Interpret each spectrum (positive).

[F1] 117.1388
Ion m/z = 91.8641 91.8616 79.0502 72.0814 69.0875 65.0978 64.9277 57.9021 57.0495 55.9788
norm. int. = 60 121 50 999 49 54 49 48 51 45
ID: [M+H]+ of C6H16N2, probably Tetramethylethylenediamine, CN(C)CCN(C)C. Class: Organonitrogen compounds. A better scan would help confirm this. Eluted at 7.6 min. CE 35.
Chance of each structure for C6H16N2 [M+H]+: Tetramethylethylenediamine, CN(C)CCN(C)C, p=72%; N,N'-Diethylethylenediamine, CCNCCNCC, p=4%; other, p=24%
Peak formulas, by exact mass: 72.0814 C4H10N+

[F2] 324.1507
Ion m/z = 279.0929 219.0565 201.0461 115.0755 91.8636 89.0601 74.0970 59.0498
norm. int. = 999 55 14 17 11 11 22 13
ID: Best ion formula, uncertain: C20H23NOP+. Eluted at 6.7 min. CE 35.
Peak formulas, by exact mass: 279.0929 C18H16OP+

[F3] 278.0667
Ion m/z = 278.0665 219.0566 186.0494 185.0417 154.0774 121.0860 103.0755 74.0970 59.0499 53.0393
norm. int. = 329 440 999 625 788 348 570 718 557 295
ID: By mass alone: 74.0970 C4H12N+. No confident formula. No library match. Eluted at 6.4 min. CE 35.

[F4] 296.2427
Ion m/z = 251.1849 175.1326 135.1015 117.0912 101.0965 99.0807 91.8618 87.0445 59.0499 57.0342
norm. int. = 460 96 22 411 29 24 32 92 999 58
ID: Best ion formula, uncertain: C14H34NO5+. Eluted at 6.7 min. CE 35.
Chance of each structure for C14H30O5 [M+NH4]+: CCOCC(C)OCC(C)OCC(C)OCC(C)O, p=27%; 2-[2-[2-(2-ethoxypropoxy)propoxy]propoxy]propan-1-ol, CCOC(C)COC(C)COC(C)COC(C)CO, p=8%; CCOCCCOCCCOCCCOCCCO (in silico), p=3%; other, p=62%
Peak formulas, by exact mass: 57.0342 C3H5O+; 59.0499 C3H7O+; 87.0445 C4H7O2+; 117.0912 C6H13O2+; 251.1849 C12H27O5+

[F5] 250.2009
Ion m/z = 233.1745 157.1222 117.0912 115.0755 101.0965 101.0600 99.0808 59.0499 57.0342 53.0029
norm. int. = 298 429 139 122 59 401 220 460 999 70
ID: Likely formula C12H24O4 ([M+NH4]+, ion C12H28NO4+). Eluted at 6.4 min. CE 35.
Peak formulas, by exact mass: 53.0029 C3HO+; 57.0342 C3H5O+; 59.0499 C3H7O+; 99.0808 C6H11O+; 101.0600 C5H9O2+; 101.0965 C6H13O+; 115.0755 C6H11O2+; 117.0912 C6H13O2+; 157.1222 C9H17O2+; 233.1745 C12H25O4+

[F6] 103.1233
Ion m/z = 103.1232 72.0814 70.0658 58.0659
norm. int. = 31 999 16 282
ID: Likely formula C5H14N2 ([M+H]+, ion C5H15N2+). Eluted at 6.6 min. CE 35.
Peak formulas, by exact mass: 58.0659 C3H8N+; 72.0814 C4H10N+; 103.1232 C5H15N2+ (precursor)

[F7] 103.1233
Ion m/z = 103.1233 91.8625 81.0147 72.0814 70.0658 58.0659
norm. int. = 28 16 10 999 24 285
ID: Likely formula C5H14N2 ([M+H]+, ion C5H15N2+). Eluted at 7.5 min. CE 35.
Peak formulas, by exact mass: 58.0659 C3H8N+; 72.0814 C4H10N+; 103.1233 C5H15N2+ (precursor)

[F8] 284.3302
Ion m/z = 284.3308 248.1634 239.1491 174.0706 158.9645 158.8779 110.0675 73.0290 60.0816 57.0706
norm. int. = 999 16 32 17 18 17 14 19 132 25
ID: Best ion formula, uncertain: C19H42N+. Eluted at 6.7 min. CE 35.
Chance of each structure for C19H42N [M]+: cetrimonium, CCCCCCCCCCCCCCCC[N+](C)(C)C, p=37%; other, p=63%
Peak formulas, by exact mass: 57.0706 C4H9+; 60.0816 C3H10N+; 284.3308 C19H42N+ (precursor)

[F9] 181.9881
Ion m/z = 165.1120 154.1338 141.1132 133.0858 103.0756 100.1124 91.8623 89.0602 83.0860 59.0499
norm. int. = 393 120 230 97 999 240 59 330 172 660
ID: No confident formula. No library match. The spectrum may be mixed. Eluted at 6.4 min. CE 35.

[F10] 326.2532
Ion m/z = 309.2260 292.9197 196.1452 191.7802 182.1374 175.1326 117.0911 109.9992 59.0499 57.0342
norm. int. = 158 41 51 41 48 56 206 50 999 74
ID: Best ion formula, uncertain: C15H36NO6+. This ion alone may not settle the call. Eluted at 6.7 min. CE 35.
Peak formulas, by exact mass: 57.0342 C3H5O+; 59.0499 C3H7O+; 117.0911 C6H13O2+; 175.1326 C9H19O3+

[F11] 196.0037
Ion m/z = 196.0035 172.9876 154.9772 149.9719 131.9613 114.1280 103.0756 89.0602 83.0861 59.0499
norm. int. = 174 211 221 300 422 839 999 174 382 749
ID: No confident formula. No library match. Eluted at 6.4 min. CE 35.

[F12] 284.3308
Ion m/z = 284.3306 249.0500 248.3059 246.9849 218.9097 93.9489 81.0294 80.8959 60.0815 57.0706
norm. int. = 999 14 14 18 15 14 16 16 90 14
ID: [M]+ of C19H42N; a weak lead is cetrimonium, CCCCCCCCCCCCCCCC[N+](C)(C)C or something close to it. Eluted at 7.1 min. CE 35.

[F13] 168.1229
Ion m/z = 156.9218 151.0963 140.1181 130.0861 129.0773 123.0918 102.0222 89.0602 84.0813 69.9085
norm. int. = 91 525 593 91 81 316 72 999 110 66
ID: Tentatively Triethylene glycol, OCCOCCOCCO (C6H14O4, [M+NH4]+). Class: Organooxygen compounds. Eluted at 6.4 min. CE 35.
Chance of each structure for C6H14O4 [M+NH4]+: Triethylene glycol, OCCOCCOCCO, p=70%; other, p=30%
Peak formulas, by exact mass: 89.0602 C4H9O2+; 151.0963 C6H15O4+

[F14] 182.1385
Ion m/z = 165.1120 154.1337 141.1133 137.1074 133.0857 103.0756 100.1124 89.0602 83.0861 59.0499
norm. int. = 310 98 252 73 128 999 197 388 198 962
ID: Tentatively Triethylene glycol monomethyl ether, COCCOCCOCCO (C7H16O4, [M+NH4]+). Class: Organooxygen compounds. The spectrum may be mixed. Eluted at 6.4 min. CE 35.
Chance of each structure for C7H16O4 [M+NH4]+: Triethylene glycol monomethyl ether, COCCOCCOCCO, p=67%; other, p=33%
Peak formulas, by exact mass: 59.0499 C3H7O+; 83.0861 C6H11+; 89.0602 C4H9O2+; 103.0756 C5H11O2+; 133.0857 C6H13O3+; 165.1120 C7H17O4+

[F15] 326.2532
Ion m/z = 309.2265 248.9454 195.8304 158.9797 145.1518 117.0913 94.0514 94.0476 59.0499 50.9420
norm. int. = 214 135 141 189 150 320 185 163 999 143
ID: Best ion formula, uncertain: C15H36NO6+. This ion alone may not settle the call. Eluted at 7.0 min. CE 35.

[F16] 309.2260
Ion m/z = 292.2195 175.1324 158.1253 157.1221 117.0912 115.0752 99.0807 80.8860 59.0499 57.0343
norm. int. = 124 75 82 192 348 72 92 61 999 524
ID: Tentatively PPG (5), CC(O)COC(C)COC(C)COC(C)COC(C)CO (C15H32O6, [M+H]+). Eluted at 6.7 min. CE 35.
Chance of each structure for C15H32O6 [M+H]+: PPG (5), CC(O)COC(C)COC(C)COC(C)COC(C)CO, p=56%; other, p=44%
Peak formulas, by exact mass: 57.0343 C3H5O+; 59.0499 C3H7O+; 99.0807 C6H11O+; 115.0752 C6H11O2+; 117.0912 C6H13O2+; 157.1221 C9H17O2+; 175.1324 C9H19O3+

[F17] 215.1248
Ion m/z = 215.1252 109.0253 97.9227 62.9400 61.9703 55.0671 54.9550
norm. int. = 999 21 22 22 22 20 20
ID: Best ion formula, uncertain: C9H20NaO4+. This ion alone may not settle the call. Eluted at 6.7 min. CE 35.

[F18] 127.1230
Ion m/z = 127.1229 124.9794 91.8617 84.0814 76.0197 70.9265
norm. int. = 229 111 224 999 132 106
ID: Best ion formula, uncertain: C7H15N2+. Eluted at 7.0 min. CE 35.
Peak formulas, by exact mass: 84.0814 C5H10N+; 127.1229 C7H15N2+ (precursor)

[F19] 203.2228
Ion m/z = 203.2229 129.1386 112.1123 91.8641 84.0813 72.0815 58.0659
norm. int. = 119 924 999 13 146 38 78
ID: Composition C10H27N4+; not identified further. Class: Organonitrogen compounds. Eluted at 7.5 min. CE 35.
Peak formulas, by exact mass: 58.0659 C3H8N+; 84.0813 C5H10N+; 129.1386 C7H17N2+; 203.2229 C10H27N4+ (precursor)

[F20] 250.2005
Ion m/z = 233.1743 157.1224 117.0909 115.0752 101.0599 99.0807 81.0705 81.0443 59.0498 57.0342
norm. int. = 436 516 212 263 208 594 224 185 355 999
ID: Likely formula C12H24O4 ([M+NH4]+, ion C12H28NO4+). Eluted at 6.8 min. CE 35.
Peak formulas, by exact mass: 57.0342 C3H5O+; 59.0498 C3H7O+; 81.0705 C6H9+; 99.0807 C6H11O+; 101.0599 C5H9O2+; 115.0752 C6H11O2+; 117.0909 C6H13O2+; 157.1224 C9H17O2+; 233.1743 C12H25O4+

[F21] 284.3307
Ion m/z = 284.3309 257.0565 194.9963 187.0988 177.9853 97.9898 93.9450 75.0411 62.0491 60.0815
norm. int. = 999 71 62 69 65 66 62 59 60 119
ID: Best ion formula, uncertain: C19H42N+. Eluted at 7.5 min. CE 35.

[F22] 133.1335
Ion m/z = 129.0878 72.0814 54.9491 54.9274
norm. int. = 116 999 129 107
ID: Likely formula C6H16N2O ([M+H]+, ion C6H17N2O+). Eluted at 7.4 min. CE 35.
Peak formulas, by exact mass: 72.0814 C4H10N+

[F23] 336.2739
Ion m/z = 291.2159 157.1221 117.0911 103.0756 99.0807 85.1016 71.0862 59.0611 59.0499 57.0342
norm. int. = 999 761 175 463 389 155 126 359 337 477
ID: Best ion formula, uncertain: C17H38NO5+. Eluted at 6.7 min. CE 35.
Peak formulas, by exact mass: 57.0342 C3H5O+; 59.0499 C3H7O+; 71.0862 C5H11+; 85.1016 C6H13+; 99.0807 C6H11O+; 103.0756 C5H11O2+; 117.0911 C6H13O2+; 157.1221 C9H17O2+

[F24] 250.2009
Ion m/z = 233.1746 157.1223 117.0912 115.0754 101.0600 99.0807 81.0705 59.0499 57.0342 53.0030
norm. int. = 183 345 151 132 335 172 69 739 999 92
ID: Likely formula C12H24O4 ([M+NH4]+, ion C12H28NO4+). Eluted at 6.6 min. CE 35.
Peak formulas, by exact mass: 53.0030 C3HO+; 57.0342 C3H5O+; 59.0499 C3H7O+; 81.0705 C6H9+; 99.0807 C6H11O+; 101.0600 C5H9O2+; 115.0754 C6H11O2+; 117.0912 C6H13O2+; 157.1223 C9H17O2+; 233.1746 C12H25O4+

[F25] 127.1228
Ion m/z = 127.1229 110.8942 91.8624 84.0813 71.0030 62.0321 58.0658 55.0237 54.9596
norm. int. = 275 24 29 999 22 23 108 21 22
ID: Likely formula C7H14N2 ([M+H]+, ion C7H15N2+). Eluted at 6.8 min. CE 35.
Peak formulas, by exact mass: 58.0658 C3H8N+; 84.0813 C5H10N+; 127.1229 C7H15N2+ (precursor)

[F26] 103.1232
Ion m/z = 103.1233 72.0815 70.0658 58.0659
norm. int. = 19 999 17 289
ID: Likely formula C5H14N2 ([M+H]+, ion C5H15N2+). Eluted at 7.0 min. CE 35.
Peak formulas, by exact mass: 58.0659 C3H8N+; 72.0815 C4H10N+; 103.1233 C5H15N2+ (precursor)

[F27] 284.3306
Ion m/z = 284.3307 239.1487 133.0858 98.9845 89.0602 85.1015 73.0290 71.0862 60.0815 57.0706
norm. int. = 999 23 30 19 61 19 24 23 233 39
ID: Composition C19H42N+; not identified further. Class: Organonitrogen compounds. A better scan would help confirm this. Eluted at 6.4 min. CE 35.
Chance of each structure for C19H42N [M]+: cetrimonium, CCCCCCCCCCCCCCCC[N+](C)(C)C, p=30%; other, p=70%
Peak formulas, by exact mass: 57.0706 C4H9+; 60.0815 C3H10N+; 71.0862 C5H11+; 85.1015 C6H13+; 284.3307 C19H42N+ (precursor)

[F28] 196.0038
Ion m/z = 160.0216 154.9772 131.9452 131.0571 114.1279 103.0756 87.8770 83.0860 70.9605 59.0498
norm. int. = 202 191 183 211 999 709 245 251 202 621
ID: No confident formula. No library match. The spectrum may be mixed. Eluted at 6.8 min. CE 35.

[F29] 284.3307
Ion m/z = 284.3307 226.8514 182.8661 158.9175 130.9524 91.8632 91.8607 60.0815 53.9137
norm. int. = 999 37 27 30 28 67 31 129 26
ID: Best ion formula, uncertain: C19H42N+. Eluted at 7.3 min. CE 35.

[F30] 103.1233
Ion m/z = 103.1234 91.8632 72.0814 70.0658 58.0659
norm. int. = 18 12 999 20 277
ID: Likely formula C5H14N2 ([M+H]+, ion C5H15N2+). Eluted at 7.3 min. CE 35.
Peak formulas, by exact mass: 58.0659 C3H8N+; 72.0814 C4H10N+; 103.1234 C5H15N2+ (precursor)

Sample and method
Acquired on: Thermo Q Exactive Orbitrap
Run type: blank
Dataset: Metabolomic analysis of Axon Regeneration in Xenopus laevis Retina
